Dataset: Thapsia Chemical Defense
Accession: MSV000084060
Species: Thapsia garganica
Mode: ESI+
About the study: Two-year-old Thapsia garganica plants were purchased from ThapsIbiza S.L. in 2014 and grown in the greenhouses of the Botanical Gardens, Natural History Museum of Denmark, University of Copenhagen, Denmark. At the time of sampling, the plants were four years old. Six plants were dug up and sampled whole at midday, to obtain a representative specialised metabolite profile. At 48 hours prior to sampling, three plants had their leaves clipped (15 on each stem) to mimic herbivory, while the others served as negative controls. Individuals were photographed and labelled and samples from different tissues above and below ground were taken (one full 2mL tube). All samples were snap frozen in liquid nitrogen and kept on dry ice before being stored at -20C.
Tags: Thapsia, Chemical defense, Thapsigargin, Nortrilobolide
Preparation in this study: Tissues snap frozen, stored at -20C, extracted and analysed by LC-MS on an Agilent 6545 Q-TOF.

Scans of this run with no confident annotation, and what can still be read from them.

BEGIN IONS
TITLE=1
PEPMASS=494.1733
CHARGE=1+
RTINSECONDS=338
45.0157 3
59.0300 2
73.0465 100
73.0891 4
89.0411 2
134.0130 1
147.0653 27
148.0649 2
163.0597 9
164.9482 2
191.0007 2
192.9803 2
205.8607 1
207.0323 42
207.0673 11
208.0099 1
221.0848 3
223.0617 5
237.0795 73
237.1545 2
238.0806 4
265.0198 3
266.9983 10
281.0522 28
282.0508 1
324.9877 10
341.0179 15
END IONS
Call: Reads as siloxane background ion. Confidence 0.95.

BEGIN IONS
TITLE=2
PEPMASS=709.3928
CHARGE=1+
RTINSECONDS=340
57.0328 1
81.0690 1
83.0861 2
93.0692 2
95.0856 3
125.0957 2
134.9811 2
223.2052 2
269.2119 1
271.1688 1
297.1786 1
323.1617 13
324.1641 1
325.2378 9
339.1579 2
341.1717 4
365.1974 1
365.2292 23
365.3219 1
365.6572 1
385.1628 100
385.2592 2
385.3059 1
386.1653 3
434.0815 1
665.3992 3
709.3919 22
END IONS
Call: Candidate ion formulas, none certain: C39H58NaO10+ 0.18. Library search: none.

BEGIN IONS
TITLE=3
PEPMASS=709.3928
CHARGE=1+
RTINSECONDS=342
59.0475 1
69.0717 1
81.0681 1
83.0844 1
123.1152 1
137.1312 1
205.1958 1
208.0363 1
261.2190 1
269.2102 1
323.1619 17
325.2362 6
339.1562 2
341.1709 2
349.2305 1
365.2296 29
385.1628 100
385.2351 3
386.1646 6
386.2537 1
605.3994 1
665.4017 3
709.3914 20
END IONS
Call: Candidate ion formulas, none certain: C39H58NaO10+ 0.18. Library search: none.

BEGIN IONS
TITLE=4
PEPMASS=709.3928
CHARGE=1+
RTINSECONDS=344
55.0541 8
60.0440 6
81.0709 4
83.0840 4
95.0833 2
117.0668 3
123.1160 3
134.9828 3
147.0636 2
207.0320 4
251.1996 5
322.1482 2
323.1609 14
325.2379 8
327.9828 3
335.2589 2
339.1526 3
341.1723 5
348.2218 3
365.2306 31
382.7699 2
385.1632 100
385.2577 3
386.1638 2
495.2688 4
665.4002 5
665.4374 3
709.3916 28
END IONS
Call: Small ions: 60.0440 C2H6NO+, 55.0541 C4H7+. No confident formula. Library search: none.

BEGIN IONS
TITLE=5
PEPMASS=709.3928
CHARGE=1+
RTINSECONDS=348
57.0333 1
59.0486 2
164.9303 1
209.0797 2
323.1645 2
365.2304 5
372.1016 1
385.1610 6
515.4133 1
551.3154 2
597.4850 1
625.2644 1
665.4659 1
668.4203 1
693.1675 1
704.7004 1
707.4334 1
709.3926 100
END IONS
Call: Small ions: 59.0486 C3H7O+, 57.0333 C3H5O+. No confident formula. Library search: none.

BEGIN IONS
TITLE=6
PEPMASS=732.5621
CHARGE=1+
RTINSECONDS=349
46.0653 6 C2H8N+
60.0810 6 C3H10N+
67.0552 3
280.2630 8 C18H34NO+
291.1537 3
298.2726 3
314.2685 2
345.1711 4
397.2498 3
531.3590 2
534.4915 6
547.3361 1
552.4974 69 C34H66NO4+
552.5861 2
552.7808 2
552.8655 3
553.5002 4
570.5092 100 C34H68NO5+
570.6329 2
570.6927 3
570.7132 2
570.7675 2
570.9649 2
571.5186 10
571.6039 2
575.5031 3
575.5493 2
689.3994 3
END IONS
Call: A weak lead: HexCer 34:1;O4, C40H77NO10, [M+H]+. Confidence 0.50.

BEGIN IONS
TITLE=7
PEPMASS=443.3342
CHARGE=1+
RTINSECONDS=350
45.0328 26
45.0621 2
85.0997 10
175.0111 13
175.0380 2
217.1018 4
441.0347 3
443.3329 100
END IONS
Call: Best ion formula, uncertain: C23H48NaO6+. A better scan would help confirm this.

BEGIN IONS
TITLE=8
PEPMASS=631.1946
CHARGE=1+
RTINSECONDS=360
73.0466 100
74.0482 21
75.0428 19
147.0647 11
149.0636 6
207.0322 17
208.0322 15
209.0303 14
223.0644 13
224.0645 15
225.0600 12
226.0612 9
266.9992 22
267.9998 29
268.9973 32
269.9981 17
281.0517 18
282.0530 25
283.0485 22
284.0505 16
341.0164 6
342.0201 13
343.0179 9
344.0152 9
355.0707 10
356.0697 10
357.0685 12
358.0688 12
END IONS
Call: Reads as siloxane background ion. Confidence 0.95.
